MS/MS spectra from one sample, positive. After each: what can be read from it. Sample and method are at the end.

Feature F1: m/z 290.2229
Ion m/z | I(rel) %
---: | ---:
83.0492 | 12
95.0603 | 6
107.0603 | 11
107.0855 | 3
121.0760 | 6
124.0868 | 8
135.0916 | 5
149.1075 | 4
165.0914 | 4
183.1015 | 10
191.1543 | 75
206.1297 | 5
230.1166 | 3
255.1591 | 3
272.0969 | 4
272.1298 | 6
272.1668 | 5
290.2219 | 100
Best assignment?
Tentative formulas, best first: C17H28N3O+ 0.85. If right, neutral C17H27N3O, [M+H]+. Assuming C17H28N3O+: fragments: 206.1297 C11H16N3O+, 191.1543 C12H19N2+, 149.1075 C9H13N2+, 135.0916 C8H11N2+, 124.0868 C6H10N3+, 121.0760 C7H9N2+, 107.0855 C8H11+, 107.0603 C6H7N2+, 95.0603 C5H7N2+, 83.0492 C5H7O+. RT 393 s.

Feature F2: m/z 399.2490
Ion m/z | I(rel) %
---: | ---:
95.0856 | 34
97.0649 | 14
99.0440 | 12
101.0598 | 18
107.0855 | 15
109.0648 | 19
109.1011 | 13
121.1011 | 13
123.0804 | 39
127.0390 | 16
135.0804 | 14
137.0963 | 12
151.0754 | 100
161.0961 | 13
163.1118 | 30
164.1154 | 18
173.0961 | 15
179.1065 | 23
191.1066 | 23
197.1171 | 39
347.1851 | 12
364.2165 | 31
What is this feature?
Tentative composition C20H35N2O6+. Another ion of the same compound would help confirm this. (p = 0.74). RT 394 s.
Annotated peaks: 197.1171 = C11H17O3+; 191.1066 = C12H15O2+; 179.1065 = C11H15O2+; 173.0961 = C12H13O+; 163.1118 = C11H15O+; 161.0961 = C11H13O+; 151.0754 = C9H11O2+; 137.0963 = C9H13O+; 135.0804 = C9H11O+; 127.0390 = C6H7O3+; 123.0804 = C8H11O+; 109.1011 = C8H13+; 109.0648 = C7H9O+; 107.0855 = C8H11+; 101.0598 = C5H9O2+; 99.0440 = C5H7O2+; 97.0649 = C6H9O+; 95.0856 = C7H11+

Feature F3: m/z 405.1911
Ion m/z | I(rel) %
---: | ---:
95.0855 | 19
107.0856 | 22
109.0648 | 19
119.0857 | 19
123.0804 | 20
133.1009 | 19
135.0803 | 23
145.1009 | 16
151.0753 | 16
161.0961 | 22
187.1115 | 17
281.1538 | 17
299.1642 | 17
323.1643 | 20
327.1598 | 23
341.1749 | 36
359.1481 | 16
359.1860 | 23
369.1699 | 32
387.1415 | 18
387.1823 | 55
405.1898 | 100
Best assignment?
Likely formula C22H28O7 ([M+H]+, ion C22H29O7+). (p = 0.86). RT 396 s.
Annotated peaks: 405.1898 = C22H29O7+ precursor; 369.1699 = C22H25O5+ (loss of 2 H2O); 359.1860 = C21H27O5+ (loss of CH2O2); 359.1481 = C20H23O6+ (loss of C2H6O); 341.1749 = C21H25O4+ (loss of CH2O2 + H2O); 327.1598 = C20H23O4+ (loss of C2H6O3); 323.1643 = C21H23O3+ (loss of CH6O4); 299.1642 = C19H23O3+; 281.1538 = C19H21O2+; 187.1115 = C13H15O+; 161.0961 = C11H13O+; 151.0753 = C9H11O2+; 145.1009 = C11H13+; 135.0803 = C9H11O+; 133.1009 = C10H13+; 123.0804 = C8H11O+; 119.0857 = C9H11+; 109.0648 = C7H9O+; 107.0856 = C8H11+; 95.0855 = C7H11+

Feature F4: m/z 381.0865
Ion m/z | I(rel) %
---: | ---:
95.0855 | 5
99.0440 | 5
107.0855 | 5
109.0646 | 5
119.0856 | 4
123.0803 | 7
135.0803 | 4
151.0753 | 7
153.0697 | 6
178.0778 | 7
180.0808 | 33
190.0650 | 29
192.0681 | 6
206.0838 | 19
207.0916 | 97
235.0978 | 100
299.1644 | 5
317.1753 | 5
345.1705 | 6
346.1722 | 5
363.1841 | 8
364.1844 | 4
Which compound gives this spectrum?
Tentatively O=C(O)c1c(Cl)ncn1Cc1ccc(-c2ccccc2-c2nn[nH]n2)cc1 or a related isomer (C18H13ClN6O2, [M+H]+). (p = 0.51). RT 396 s.
Annotated peaks: 235.0978 = C14H11N4+; 207.0916 = C14H11N2+; 206.0838 = C14H10N2+•; 190.0650 = C14H8N+; 180.0808 = C13H10N+; 153.0697 = C12H9+; 109.0646 = C7H9O+; 99.0440 = C5H7O2+
Chance of each structure for C18H13ClN6O2 [M+H]+: O=C(O)c1c(Cl)ncn1Cc1ccc(-c2ccccc2-c2nn[nH]n2)cc1: 18%; O=c1[nH]c(=O)n(Cc2ccc(-c3ccccc3-c3nn[nH]n3)cc2)cc1Cl (in silico): 3%; none of these: 79%

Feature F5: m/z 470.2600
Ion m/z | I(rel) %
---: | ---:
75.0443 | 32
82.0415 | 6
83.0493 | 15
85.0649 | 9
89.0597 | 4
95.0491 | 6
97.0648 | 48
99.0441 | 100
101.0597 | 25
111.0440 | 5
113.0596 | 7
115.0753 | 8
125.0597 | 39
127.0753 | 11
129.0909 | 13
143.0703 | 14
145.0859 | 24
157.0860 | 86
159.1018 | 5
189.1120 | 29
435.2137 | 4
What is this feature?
Likely formula C20H36O11 ([M+NH4]+, ion C20H40NO11+). (p = 0.90). RT 400 s.
Annotated peaks: 189.1120 = C9H17O4+; 159.1018 = C8H15O3+; 157.0860 = C8H13O3+; 145.0859 = C7H13O3+; 143.0703 = C7H11O3+; 129.0909 = C7H13O2+; 127.0753 = C7H11O2+; 125.0597 = C7H9O2+; 115.0753 = C6H11O2+; 113.0596 = C6H9O2+; 111.0440 = C6H7O2+; 101.0597 = C5H9O2+; 99.0441 = C5H7O2+; 97.0648 = C6H9O+; 95.0491 = C6H7O+; 89.0597 = C4H9O2+; 85.0649 = C5H9O+; 83.0493 = C5H7O+; 75.0443 = C3H7O2+
Chance of each structure for C20H36O11 [M+NH4]+: COC1OC(C)C(OC)C(C)(OC2OC(CO)C(OC)C(OC)C2OC(C)=O)C1OC: 10%; none of these: 90%

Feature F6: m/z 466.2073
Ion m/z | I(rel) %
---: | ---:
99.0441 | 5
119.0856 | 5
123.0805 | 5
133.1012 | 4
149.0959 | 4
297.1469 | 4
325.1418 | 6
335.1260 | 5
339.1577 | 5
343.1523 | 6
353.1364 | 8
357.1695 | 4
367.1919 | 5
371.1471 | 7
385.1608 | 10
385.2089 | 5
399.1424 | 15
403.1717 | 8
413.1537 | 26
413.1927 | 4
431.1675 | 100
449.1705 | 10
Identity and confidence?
Likely formula C23H28O9 ([M+NH4]+, ion C23H32NO9+). RT 402 s.

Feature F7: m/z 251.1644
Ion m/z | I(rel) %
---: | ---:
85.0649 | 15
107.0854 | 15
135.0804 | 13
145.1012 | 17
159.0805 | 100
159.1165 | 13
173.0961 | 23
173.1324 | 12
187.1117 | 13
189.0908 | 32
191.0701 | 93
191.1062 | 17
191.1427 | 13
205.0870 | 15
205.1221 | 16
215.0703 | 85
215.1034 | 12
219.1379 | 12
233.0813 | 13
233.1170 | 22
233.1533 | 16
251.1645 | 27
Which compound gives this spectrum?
Likely formula C15H22O3 ([M+H]+, ion C15H23O3+). RT 403 s.

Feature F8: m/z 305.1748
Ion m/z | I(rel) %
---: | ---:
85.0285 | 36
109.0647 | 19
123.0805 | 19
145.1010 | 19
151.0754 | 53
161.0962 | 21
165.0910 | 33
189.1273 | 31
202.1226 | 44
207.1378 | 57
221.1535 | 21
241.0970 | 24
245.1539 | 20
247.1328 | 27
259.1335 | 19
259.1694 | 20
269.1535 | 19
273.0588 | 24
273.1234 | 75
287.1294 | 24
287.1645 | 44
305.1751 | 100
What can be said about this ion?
The ion is C18H25O4+. (p = 1.00). RT 406 s.
Annotated peaks: 305.1751 = C18H25O4+ precursor; 287.1645 = C18H23O3+ (loss of H2O); 269.1535 = C18H21O2+ (loss of 2 H2O); 259.1694 = C17H23O2+ (loss of CH2O2); 259.1335 = C16H19O3+ (loss of C2H6O); 247.1328 = C15H19O3+ (loss of C3H6O); 245.1539 = C16H21O2+ (loss of C2H4O2); 221.1535 = C14H21O2+ (loss of C4H4O2); 207.1378 = C13H19O2+ (loss of C5H6O2); 189.1273 = C13H17O+; 165.0910 = C10H13O2+; 161.0962 = C11H13O+; 151.0754 = C9H11O2+; 145.1010 = C11H13+; 123.0805 = C8H11O+; 109.0647 = C7H9O+; 85.0285 = C4H5O2+

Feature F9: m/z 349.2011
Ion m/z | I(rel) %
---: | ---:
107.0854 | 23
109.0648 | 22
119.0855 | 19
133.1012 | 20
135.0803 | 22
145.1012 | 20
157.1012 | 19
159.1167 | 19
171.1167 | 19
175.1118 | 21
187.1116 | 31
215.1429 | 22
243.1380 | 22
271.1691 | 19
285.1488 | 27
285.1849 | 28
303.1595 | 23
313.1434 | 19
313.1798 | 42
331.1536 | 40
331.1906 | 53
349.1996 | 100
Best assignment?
Likely formula C20H28O5 ([M+H]+, ion C20H29O5+). (p = 0.84). RT 412 s.
Annotated peaks: 349.1996 = C20H29O5+ precursor; 331.1906 = C20H27O4+ (loss of H2O); 313.1798 = C20H25O3+ (loss of 2 H2O); 303.1595 = C18H23O4+ (loss of C2H6O); 285.1849 = C19H25O2+ (loss of CH2O2 + H2O); 285.1488 = C18H21O3+ (loss of C2H8O2); 271.1691 = C18H23O2+ (loss of C2H6O3); 243.1380 = C16H19O2+; 215.1429 = C15H19O+; 187.1116 = C13H15O+; 175.1118 = C12H15O+; 171.1167 = C13H15+; 159.1167 = C12H15+; 157.1012 = C12H13+; 145.1012 = C11H13+; 135.0803 = C9H11O+; 133.1012 = C10H13+; 119.0855 = C9H11+; 109.0648 = C7H9O+; 107.0854 = C8H11+

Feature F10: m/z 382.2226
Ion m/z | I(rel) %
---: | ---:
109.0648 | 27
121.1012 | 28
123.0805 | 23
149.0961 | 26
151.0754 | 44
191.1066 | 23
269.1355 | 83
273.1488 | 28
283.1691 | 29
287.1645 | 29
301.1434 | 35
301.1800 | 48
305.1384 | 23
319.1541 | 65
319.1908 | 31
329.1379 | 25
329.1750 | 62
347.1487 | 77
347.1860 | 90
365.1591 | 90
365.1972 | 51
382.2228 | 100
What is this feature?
Likely formula C20H28O6 ([M+NH4]+, ion C20H32NO6+). A better scan would help confirm this. (p = 0.90). RT 414 s.
Annotated peaks: 382.2228 = C20H32NO6+ precursor; 347.1860 = C20H27O5+ (loss of H2O + NH3); 329.1750 = C20H25O4+ (loss of 2 H2O + NH3); 319.1908 = C19H27O4+ (loss of CH5NO2); 319.1541 = C18H23O5+ (loss of C2H9NO); 305.1384 = C17H21O5+ (loss of C3H11NO); 301.1800 = C19H25O3+ (loss of CH7NO3); 301.1434 = C18H21O4+ (loss of C2H11NO2); 287.1645 = C18H23O3+ (loss of C2H9NO3); 283.1691 = C19H23O2+ (loss of CH9NO4); 273.1488 = C17H21O3+; 191.1066 = C12H15O2+; 151.0754 = C9H11O2+; 149.0961 = C10H13O+; 123.0805 = C8H11O+; 109.0648 = C7H9O+

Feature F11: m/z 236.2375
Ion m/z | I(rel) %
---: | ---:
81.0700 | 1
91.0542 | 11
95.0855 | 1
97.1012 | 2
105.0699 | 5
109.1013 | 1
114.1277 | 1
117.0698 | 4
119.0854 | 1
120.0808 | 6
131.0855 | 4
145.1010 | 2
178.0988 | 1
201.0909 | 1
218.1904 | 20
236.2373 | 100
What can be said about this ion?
Tentative composition C16H30N+. RT 415 s.

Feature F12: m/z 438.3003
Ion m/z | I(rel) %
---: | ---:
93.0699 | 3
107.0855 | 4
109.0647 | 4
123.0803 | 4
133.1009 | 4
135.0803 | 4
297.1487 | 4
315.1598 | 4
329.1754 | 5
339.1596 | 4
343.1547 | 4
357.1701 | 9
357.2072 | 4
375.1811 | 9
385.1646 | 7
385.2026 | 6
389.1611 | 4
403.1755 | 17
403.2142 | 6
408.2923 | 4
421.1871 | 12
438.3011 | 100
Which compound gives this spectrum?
Small ions: 135.0803 C9H11O+, 133.1009 C10H13+, 123.0803 C8H11O+, 109.0647 C7H9O+, 107.0855 C8H11+, 93.0699 C7H9+. RT 416 s.

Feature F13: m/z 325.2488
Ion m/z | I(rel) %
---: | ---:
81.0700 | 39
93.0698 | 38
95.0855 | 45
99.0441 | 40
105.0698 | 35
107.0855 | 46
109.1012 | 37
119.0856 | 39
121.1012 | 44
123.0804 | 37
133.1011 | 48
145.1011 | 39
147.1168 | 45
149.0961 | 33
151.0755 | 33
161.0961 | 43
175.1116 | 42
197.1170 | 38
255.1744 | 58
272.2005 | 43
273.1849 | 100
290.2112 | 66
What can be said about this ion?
Tentative composition C18H33N2O3+. The call may need more than this one scan. (p = 0.68). RT 418 s.
Annotated peaks: 290.2112 = C18H28NO2+ (loss of H2O + NH3); 272.2005 = C18H26NO+ (loss of 2 H2O + NH3); 197.1170 = C11H17O3+; 175.1116 = C12H15O+; 161.0961 = C11H13O+; 151.0755 = C9H11O2+; 149.0961 = C10H13O+; 147.1168 = C11H15+; 145.1011 = C11H13+; 133.1011 = C10H13+; 123.0804 = C8H11O+; 119.0856 = C9H11+; 109.1012 = C8H13+; 107.0855 = C8H11+; 105.0698 = C8H9+; 99.0441 = C5H7O2+; 95.0855 = C7H11+; 93.0698 = C7H9+; 81.0700 = C6H9+

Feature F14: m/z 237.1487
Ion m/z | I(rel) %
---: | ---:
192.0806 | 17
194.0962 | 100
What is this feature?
The ion is C14H21O3+. A better scan would help confirm this. Some main peaks are unassigned, so the spectrum may be mixed. RT 420 s.

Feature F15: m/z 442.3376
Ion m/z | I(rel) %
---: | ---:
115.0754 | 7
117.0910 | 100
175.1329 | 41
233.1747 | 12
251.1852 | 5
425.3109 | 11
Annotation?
[M+NH4]+ of C21H44O8, probably PPG (7), CC(O)COC(C)COC(C)COC(C)COC(C)COC(C)COC(C)CO. Likely class: Organooxygen compounds. (p = 0.76). RT 420 s.
Annotated peaks: 425.3109 = C21H45O8+ (loss of NH3); 251.1852 = C12H27O5+; 233.1747 = C12H25O4+; 175.1329 = C9H19O3+; 117.0910 = C6H13O2+; 115.0754 = C6H11O2+
Chance of each structure for C21H44O8 [M+NH4]+: PPG (7), CC(O)COC(C)COC(C)COC(C)COC(C)COC(C)COC(C)CO: 76%; CC(O)COCC(C)OCC(C)OCC(C)OCC(C)OCC(C)OCC(C)O: 4%; none of these: 20%

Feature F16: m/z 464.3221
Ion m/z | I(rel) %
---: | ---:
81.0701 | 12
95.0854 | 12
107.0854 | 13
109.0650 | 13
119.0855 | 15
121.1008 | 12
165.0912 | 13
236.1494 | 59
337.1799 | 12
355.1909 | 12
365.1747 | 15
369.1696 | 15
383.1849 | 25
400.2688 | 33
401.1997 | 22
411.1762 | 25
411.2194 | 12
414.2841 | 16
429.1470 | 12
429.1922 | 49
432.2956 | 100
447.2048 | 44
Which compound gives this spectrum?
Tentative composition C23H46NO8+. (p = 0.65). RT 421 s.
Annotated peaks: 432.2956 = C22H42NO7+ (loss of CH4O); 414.2841 = C22H40NO6+ (loss of CH6O2); 400.2688 = C21H38NO6+ (loss of C2H8O2); 236.1494 = C10H22NO5+; 165.0912 = C10H13O2+; 119.0855 = C9H11+; 109.0650 = C7H9O+; 107.0854 = C8H11+; 95.0854 = C7H11+; 81.0701 = C6H9+

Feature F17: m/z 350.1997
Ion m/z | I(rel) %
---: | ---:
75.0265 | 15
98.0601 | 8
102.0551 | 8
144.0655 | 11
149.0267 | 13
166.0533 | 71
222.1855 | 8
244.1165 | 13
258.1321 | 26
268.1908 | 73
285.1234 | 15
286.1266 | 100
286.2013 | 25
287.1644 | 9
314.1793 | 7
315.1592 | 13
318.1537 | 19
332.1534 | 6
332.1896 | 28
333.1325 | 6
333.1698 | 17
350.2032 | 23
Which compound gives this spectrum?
Likely formula C16H31NO5S ([M+H]+, ion C16H32NO5S+). Likely class: Carboxylic acids and derivatives. (p = 0.99). RT 422 s.
Annotated peaks: 350.2032 = C16H32NO5S+ precursor; 332.1896 = C16H30NO4S+ (loss of H2O); 314.1793 = C16H28NO3S+ (loss of 2 H2O); 286.2013 = C15H28NO4+ (loss of CH4OS); 268.1908 = C15H26NO3+ (loss of CH6O2S); 222.1855 = C14H24NO+; 166.0533 = C5H12NO3S+; 149.0267 = C5H9O3S+; 144.0655 = C6H10NO3+; 102.0551 = C4H8NO2+; 98.0601 = C5H8NO+; 75.0265 = C3H7S+
Chance of each structure for C16H31NO5S [M+H]+: CCCCCCCCC(O)CC(=O)NC(CCS(C)=O)C(=O)O (in silico): 16%; none of these: 84%

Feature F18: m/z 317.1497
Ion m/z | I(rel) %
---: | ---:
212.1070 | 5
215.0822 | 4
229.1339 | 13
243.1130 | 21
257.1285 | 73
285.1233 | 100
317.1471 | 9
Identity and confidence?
Likely formula C17H20N2O4 ([M+H]+, ion C17H21N2O4+). (p = 0.84). RT 423 s.
Annotated peaks: 317.1471 = C17H21N2O4+ precursor; 285.1233 = C16H17N2O3+ (loss of CH4O); 257.1285 = C15H17N2O2+ (loss of C2H4O2); 243.1130 = C14H15N2O2+ (loss of C3H6O2); 229.1339 = C14H17N2O+ (loss of C3H4O3); 215.0822 = C12H11N2O2+; 212.1070 = C14H14NO+

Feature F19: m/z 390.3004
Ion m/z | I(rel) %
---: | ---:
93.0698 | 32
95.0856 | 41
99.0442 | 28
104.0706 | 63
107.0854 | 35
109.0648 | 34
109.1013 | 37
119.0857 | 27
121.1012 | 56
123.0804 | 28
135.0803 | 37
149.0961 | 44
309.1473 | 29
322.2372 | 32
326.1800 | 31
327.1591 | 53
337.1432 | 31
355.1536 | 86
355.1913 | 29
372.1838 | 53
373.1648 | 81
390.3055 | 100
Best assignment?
Mass differences fit C5H8 to 322.2372. Small ions: 149.0961 C10H13O+, 135.0803 C9H11O+, 123.0804 C8H11O+, 119.0857 C9H11+, 109.1013 C8H13+, 109.0648 C7H9O+, 107.0854 C8H11+, 104.0706 C4H10NO2+, 99.0442 C5H7O2+, 95.0856 C7H11+, 93.0698 C7H9+. RT 427 s.

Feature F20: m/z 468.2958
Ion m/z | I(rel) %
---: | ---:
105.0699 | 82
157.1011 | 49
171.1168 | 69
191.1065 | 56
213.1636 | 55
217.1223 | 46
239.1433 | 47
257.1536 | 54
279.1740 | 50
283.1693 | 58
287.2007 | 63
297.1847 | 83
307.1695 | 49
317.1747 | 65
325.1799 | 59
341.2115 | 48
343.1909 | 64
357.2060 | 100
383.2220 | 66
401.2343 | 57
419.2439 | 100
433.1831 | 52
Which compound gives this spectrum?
Likely formula C25H38O7 ([M+NH4]+, ion C25H42NO7+). (p = 0.77). RT 429 s.
Annotated peaks: 419.2439 = C24H35O6+ (loss of CH7NO); 383.2220 = C24H31O4+ (loss of CH11NO3); 357.2060 = C22H29O4+; 341.2115 = C22H29O3+; 287.2007 = C19H27O2+; 257.1536 = C17H21O2+; 239.1433 = C17H19O+; 217.1223 = C14H17O2+; 213.1636 = C16H21+; 191.1065 = C12H15O2+; 171.1168 = C13H15+; 157.1011 = C12H13+; 105.0699 = C8H9+

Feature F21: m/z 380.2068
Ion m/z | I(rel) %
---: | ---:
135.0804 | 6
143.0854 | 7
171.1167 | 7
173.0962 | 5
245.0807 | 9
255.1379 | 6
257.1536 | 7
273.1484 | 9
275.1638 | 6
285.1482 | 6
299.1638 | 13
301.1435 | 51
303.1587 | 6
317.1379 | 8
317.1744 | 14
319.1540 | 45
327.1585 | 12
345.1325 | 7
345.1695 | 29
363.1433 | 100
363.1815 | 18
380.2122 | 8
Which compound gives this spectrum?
Likely formula C20H26O6 ([M+NH4]+, ion C20H30NO6+). (p = 0.98). RT 432 s.
Annotated peaks: 363.1815 = C20H27O6+ (loss of NH3); 345.1695 = C20H25O5+ (loss of H2O + NH3); 327.1585 = C20H23O4+ (loss of 2 H2O + NH3); 319.1540 = C18H23O5+ (loss of C2H7NO); 317.1744 = C19H25O4+ (loss of CH5NO2); 317.1379 = C18H21O5+ (loss of C2H9NO); 303.1587 = C18H23O4+ (loss of C2H7NO2); 301.1435 = C18H21O4+ (loss of C2H9NO2); 299.1638 = C19H23O3+ (loss of CH7NO3); 285.1482 = C18H21O3+ (loss of C2H9NO3); 275.1638 = C17H23O3+; 273.1484 = C17H21O3+; 257.1536 = C17H21O2+; 255.1379 = C17H19O2+; 173.0962 = C12H13O+; 171.1167 = C13H15+; 143.0854 = C11H11+; 135.0804 = C9H11O+

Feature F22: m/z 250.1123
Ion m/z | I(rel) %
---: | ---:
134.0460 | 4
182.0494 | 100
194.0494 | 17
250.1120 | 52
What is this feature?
Tentatively N-(3-methylbut-2-enyl)-2-methylsulfanyl-7H-purin-6-amine, CSc1nc(NCC=C(C)C)c2[nH]cnc2n1 (C11H15N5S, [M+H]+). (p = 0.61). RT 433 s.
Annotated peaks: 250.1120 = C11H16N5S+ precursor; 194.0494 = C7H8N5S+ (loss of C4H8); 182.0494 = C6H8N5S+ (loss of C5H8); 134.0460 = C5H4N5+
Chance of each structure for C11H15N5S [M+H]+: N-(3-methylbut-2-enyl)-2-methylsulfanyl-7H-purin-6-amine, CSc1nc(NCC=C(C)C)c2[nH]cnc2n1: 61%; none of these: 39%

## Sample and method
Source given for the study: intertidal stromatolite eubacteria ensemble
Mass spectrometer: Q Exactive
Preparation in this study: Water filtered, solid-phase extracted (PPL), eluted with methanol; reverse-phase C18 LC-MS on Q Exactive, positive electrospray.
Setting: stromatolite barrage pool
Method: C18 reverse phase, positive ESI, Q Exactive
Site: S2
Extract: methanol (100%)
Material: pool water (dissolved organic matter)
Study: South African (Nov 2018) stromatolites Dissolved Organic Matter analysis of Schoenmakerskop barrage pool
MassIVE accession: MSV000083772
